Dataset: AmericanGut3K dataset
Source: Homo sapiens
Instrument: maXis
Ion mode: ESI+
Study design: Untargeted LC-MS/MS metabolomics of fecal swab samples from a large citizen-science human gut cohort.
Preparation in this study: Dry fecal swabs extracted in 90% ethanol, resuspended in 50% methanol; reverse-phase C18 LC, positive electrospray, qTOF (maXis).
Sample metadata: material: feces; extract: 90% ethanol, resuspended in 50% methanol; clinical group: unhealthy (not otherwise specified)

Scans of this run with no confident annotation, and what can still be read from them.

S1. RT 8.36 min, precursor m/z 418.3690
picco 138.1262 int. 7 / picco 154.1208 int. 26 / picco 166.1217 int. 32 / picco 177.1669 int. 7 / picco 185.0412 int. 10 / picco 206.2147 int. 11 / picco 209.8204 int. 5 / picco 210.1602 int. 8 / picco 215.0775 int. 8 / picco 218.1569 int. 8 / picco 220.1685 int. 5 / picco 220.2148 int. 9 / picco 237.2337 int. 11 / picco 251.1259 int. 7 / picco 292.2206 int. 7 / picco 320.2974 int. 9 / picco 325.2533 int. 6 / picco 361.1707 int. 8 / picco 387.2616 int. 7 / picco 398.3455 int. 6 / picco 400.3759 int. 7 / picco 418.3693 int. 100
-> Tentative composition C27H48NO2+.

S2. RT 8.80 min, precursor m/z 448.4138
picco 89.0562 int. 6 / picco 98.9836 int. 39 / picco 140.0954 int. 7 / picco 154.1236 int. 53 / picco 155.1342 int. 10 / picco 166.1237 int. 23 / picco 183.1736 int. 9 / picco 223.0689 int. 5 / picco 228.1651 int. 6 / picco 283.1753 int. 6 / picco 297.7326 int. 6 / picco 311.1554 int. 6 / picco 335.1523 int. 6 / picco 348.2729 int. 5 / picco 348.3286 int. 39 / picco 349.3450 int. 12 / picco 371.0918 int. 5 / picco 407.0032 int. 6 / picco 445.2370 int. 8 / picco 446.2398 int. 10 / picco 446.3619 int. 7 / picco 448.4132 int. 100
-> Unknown.

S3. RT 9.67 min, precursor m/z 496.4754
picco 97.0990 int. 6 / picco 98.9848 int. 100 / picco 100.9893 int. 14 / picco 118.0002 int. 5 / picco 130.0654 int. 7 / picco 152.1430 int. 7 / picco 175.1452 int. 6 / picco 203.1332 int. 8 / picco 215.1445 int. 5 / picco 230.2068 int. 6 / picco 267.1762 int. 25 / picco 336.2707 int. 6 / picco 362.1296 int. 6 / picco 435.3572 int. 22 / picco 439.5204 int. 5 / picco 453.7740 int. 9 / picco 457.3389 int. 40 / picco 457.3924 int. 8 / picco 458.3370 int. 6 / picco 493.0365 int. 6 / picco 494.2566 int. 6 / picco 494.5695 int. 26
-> Low-mass fragments fit 152.1430 C10H18N+, 130.0654 C9H8N+.

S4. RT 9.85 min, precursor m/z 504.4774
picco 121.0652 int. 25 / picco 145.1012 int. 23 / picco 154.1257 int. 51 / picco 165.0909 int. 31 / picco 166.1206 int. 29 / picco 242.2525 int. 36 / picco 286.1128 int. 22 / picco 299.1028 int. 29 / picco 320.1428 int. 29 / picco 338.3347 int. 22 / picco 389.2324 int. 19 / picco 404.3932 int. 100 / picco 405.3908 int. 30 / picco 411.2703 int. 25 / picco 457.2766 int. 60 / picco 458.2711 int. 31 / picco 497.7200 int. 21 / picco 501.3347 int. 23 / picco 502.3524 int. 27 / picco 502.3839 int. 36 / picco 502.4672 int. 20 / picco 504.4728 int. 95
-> Low-mass fragments fit 145.1012 C11H13+, 121.0652 C8H9O+.
